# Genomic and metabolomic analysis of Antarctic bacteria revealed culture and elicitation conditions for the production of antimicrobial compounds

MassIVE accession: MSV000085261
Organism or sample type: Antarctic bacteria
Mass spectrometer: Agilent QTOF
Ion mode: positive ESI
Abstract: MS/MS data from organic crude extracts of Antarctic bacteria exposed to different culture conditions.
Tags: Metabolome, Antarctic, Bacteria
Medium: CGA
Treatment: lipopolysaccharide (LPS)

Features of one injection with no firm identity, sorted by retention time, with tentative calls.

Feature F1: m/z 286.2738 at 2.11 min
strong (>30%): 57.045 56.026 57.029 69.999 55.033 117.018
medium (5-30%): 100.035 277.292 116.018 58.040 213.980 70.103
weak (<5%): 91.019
Tentative composition C17H36NO2+. A better scan would help confirm this. Some main peaks are unassigned, so the spectrum may be mixed.

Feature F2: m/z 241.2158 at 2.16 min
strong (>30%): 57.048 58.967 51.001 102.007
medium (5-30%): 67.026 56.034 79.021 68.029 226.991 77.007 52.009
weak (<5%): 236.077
Tentative composition C15H29O2+. A better scan would help confirm this. Some main peaks are unassigned, so the spectrum may be mixed.

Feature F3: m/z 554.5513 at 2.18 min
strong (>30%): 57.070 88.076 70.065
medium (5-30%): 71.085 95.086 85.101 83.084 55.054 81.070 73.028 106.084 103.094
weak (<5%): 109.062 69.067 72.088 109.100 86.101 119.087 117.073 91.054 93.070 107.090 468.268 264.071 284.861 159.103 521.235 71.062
Tentative composition C35H72NO3+. Confidence 0.88.
Peak assignments: 109.100 = C8H13+; 95.086 = C7H11+; 85.101 = C6H13+; 83.084 = C6H11+; 81.070 = C6H9+; 73.028 = C3H5O2+; 71.085 = C5H11+; 57.070 = C4H9+; 55.054 = C4H7+

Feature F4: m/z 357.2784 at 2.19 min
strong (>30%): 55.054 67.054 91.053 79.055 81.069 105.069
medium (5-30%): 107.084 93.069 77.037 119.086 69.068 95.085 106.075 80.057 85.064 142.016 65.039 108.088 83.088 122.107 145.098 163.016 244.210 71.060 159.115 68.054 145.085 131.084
Tentative composition C24H37O2+. Confidence 0.56.
Peak assignments: 159.115 = C12H15+; 131.084 = C10H11+; 119.086 = C9H11+; 107.084 = C8H11+; 105.069 = C8H9+; 95.085 = C7H11+; 93.069 = C7H9+; 91.053 = C7H7+; 85.064 = C5H9O+; 81.069 = C6H9+; 79.055 = C6H7+; 67.054 = C5H7+; 65.039 = C5H5+; 55.054 = C4H7+

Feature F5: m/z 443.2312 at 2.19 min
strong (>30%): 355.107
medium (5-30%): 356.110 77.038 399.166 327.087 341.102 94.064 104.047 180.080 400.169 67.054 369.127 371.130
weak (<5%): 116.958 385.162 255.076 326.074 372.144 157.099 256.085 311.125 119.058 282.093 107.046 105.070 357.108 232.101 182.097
Tentative composition C28H31N2O3+. Some main peaks are unassigned, so the spectrum may be mixed.

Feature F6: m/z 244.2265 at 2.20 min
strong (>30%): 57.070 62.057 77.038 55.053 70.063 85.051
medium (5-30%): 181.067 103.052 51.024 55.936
C14H30NO2+; most likely C14H29NO2 as [M+H]+. No structure assigned. Confidence 0.71.
Candidates for C14H29NO2 [M+H]+, with the chance of each: N-lauroylethanolamine, CCCCCCCCCCCC(=O)NCCO: 42%; other: 58%
Peak assignments: 77.038 = C6H5+; 57.070 = C4H9+; 55.053 = C4H7+; 51.024 = C4H3+

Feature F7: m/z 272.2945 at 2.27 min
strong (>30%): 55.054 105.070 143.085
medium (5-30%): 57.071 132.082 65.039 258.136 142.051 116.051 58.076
Tentative composition C17H38NO+. A better scan would help confirm this.

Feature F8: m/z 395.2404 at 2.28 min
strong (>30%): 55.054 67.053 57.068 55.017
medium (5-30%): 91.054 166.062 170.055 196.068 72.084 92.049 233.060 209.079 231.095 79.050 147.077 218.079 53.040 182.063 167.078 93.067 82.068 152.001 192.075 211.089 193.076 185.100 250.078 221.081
Tentative composition C20H36NaO6+. This ion alone may not settle the call. Confidence 0.64.
Peak assignments: 147.077 = C8H12NaO+; 91.054 = C7H7+; 67.053 = C5H7+; 55.054 = C4H7+; 55.017 = C3H3O+; 53.040 = C4H5+

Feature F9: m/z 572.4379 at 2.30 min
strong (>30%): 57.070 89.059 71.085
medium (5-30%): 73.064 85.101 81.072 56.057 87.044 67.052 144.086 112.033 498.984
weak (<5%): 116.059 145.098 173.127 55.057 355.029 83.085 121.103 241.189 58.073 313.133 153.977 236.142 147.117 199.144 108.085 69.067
[M+NH4]+ of C28H58O10; a weak lead is CCCCCCCCCCOCCOCCOCCOCCOCCOCCOCCOCCOCCO or something close to it. Likely class: Organooxygen compounds. Confidence 0.56.
Candidates for C28H58O10 [M+NH4]+, with the chance of each: CCCCCCCCCCOCCOCCOCCOCCOCCOCCOCCOCCOCCO: 56%; other: 44%
Peak assignments: 89.059 = C4H9O2+; 87.044 = C4H7O2+; 85.101 = C6H13+; 73.064 = C4H9O+; 71.085 = C5H11+; 67.052 = C5H7+; 57.070 = C4H9+

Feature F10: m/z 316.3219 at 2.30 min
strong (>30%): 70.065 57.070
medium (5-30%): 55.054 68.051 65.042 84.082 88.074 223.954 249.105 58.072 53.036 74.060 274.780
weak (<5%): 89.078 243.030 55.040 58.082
[M+H]+ of C19H41NO2; a weak lead is 2-[2-hydroxyethyl(pentadecyl)amino]ethanol, CCCCCCCCCCCCCCCN(CCO)CCO or something close to it. Likely class: Organonitrogen compounds. Confidence 0.54.
Candidates for C19H41NO2 [M+H]+, with the chance of each: 2-[2-hydroxyethyl(pentadecyl)amino]ethanol, CCCCCCCCCCCCCCCN(CCO)CCO: 54%; other: 46%
Peak assignments: 88.074 = C4H10NO+; 84.082 = C5H10N+; 74.060 = C3H8NO+; 70.065 = C4H8N+; 57.070 = C4H9+; 55.054 = C4H7+

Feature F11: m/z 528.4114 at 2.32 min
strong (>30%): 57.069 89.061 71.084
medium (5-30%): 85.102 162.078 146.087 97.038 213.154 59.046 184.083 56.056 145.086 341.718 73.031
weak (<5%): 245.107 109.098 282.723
[M+NH4]+ of C26H54O9; a weak lead is CCCCCCCCCCOCCOCCOCCOCCOCCOCCOCCOCCO or something close to it. A better scan would help confirm this. Confidence 0.65.
Candidates for C26H54O9 [M+NH4]+, with the chance of each: CCCCCCCCCCOCCOCCOCCOCCOCCOCCOCCOCCO: 65%; other: 35%
Peak assignments: 145.086 = C7H13O3+; 85.102 = C6H13+; 71.084 = C5H11+; 57.069 = C4H9+

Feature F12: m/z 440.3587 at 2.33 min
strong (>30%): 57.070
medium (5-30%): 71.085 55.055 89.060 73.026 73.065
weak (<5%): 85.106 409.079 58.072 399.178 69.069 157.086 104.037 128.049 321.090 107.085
C22H50NO7+; most likely C22H46O7 as [M+NH4]+. No structure assigned. Likely class: Organooxygen compounds. Confidence 0.83.
Candidates for C22H46O7 [M+NH4]+, with the chance of each: CCCCCCCCCCOCCOCCOCCOCCOCCOCCO: 50%; other: 50%
Peak assignments: 89.060 = C4H9O2+; 73.065 = C4H9O+; 71.085 = C5H11+; 57.070 = C4H9+; 55.055 = C4H7+

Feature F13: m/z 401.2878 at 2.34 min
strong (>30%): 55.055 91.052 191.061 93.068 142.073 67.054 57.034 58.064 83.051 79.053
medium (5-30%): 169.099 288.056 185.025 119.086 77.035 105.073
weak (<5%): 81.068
C20H42NaO6+; most likely C20H42O6 as [M+Na]+. No structure assigned. This ion alone may not settle the call. Confidence 0.71.
Peak assignments: 119.086 = C9H11+; 67.054 = C5H7+; 57.034 = C3H5O+; 55.055 = C4H7+

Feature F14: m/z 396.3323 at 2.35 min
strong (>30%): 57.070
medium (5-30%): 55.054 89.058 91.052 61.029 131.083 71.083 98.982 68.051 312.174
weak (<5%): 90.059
Tentative composition C20H46NO6+. Confidence 0.68.
Candidates for C20H42O6 [M+NH4]+, with the chance of each: 2-[2-[2-[2-(2-decoxyethoxy)ethoxy]ethoxy]ethoxy]ethanol, CCCCCCCCCCOCCOCCOCCOCCOCCO: 16%; CCCCC(CC)CCCOCCOCCOCCOCCOCCO: 6%; CCCCCCC(C)CCOCCOCCOCCOCCOCCO: 4%; other: 74%
Peak assignments: 89.058 = C4H9O2+; 61.029 = C2H5O2+; 57.070 = C4H9+; 55.054 = C4H7+

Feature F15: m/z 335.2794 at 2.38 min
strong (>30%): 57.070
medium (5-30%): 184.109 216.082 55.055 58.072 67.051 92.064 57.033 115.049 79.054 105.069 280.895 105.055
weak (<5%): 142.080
C18H39O5+; most likely C18H38O5 as [M+H]+. No structure assigned. A better scan would help confirm this. Confidence 0.92.
Candidates for C18H38O5 [M+H]+, with the chance of each: 2-[2-[2-(2-decoxyethoxy)ethoxy]ethoxy]ethanol, CCCCCCCCCCOCCOCCOCCOCCO: 42%; 2-[2-[2-[2-(3-methylnonoxy)ethoxy]ethoxy]ethoxy]ethanol, CCCCCCC(C)CCOCCOCCOCCOCCO: 5%; other: 53%
Peak assignments: 105.069 = C8H9+; 105.055 = C4H9O3+; 79.054 = C6H7+; 57.070 = C4H9+; 57.033 = C3H5O+; 55.055 = C4H7+

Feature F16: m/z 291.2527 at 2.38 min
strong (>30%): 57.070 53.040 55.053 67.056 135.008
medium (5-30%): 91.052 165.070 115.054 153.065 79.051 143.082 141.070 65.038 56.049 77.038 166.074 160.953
Tentative composition C16H35O4+. A better scan would help confirm this.

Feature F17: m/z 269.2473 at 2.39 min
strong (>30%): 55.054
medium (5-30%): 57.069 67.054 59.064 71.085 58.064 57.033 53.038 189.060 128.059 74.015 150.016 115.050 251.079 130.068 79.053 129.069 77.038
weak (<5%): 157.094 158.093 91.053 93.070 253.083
C17H33O2+; most likely C17H32O2 as [M+H]+. No structure assigned. Confidence 0.72.
Candidates for C17H34O3 [M+H-H2O]+, with the chance of each: methyl 11-hydroxyhexadecanoate, CCCCCC(O)CCCCCCCCCC(=O)OC: 5%; methyl 9-hydroxyhexadecanoate, CCCCCCCC(O)CCCCCCCC(=O)OC: 5%; other: 90%
Peak assignments: 79.053 = C6H7+; 77.038 = C6H5+; 71.085 = C5H11+; 67.054 = C5H7+; 57.069 = C4H9+; 57.033 = C3H5O+; 55.054 = C4H7+; 53.038 = C4H5+

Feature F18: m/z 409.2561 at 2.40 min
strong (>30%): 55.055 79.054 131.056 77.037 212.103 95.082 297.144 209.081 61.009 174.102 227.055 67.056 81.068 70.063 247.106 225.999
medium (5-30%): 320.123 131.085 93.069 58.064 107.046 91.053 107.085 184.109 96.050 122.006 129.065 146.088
Tentative composition C23H37O6+.

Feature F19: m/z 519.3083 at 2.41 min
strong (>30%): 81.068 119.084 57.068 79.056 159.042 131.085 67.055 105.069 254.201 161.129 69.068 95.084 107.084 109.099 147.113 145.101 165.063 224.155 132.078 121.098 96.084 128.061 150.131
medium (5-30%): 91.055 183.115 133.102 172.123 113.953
Small ions: 145.101 C11H13+, 131.085 C10H11+, 91.055 C7H7+, 67.055 C5H7+. Possible markers: 91.055 (benzyl or tropylium).
